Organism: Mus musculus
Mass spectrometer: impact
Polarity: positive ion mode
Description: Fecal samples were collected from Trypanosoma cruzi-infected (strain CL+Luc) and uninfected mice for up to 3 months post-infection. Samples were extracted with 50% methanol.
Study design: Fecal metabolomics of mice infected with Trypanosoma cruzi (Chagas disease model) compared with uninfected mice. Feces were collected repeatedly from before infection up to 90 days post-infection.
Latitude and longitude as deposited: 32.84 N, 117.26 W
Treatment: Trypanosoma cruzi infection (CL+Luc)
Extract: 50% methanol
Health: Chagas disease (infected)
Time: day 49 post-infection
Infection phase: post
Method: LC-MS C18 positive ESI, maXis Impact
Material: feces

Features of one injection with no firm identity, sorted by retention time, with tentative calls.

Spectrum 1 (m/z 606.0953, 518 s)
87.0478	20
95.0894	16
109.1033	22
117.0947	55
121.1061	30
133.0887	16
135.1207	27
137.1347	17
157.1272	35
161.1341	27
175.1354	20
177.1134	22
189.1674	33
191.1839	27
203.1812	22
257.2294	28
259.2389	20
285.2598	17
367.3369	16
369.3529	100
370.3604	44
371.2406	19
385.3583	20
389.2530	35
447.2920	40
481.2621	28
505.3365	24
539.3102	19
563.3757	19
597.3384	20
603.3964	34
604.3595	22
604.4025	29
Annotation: No confident match or formula.

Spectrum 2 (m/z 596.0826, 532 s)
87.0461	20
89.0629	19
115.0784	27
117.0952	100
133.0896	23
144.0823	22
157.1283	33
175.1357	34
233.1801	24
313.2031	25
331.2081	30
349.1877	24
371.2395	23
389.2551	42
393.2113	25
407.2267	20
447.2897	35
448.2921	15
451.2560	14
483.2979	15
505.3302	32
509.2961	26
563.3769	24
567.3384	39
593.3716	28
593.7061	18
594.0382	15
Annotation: Not annotated.

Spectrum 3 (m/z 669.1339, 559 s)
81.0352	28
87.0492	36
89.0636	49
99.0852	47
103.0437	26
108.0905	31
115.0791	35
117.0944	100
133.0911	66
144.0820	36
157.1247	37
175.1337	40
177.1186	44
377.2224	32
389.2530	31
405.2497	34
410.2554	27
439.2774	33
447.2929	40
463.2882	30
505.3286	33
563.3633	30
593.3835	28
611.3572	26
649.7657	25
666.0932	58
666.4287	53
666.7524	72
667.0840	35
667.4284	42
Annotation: No annotation.
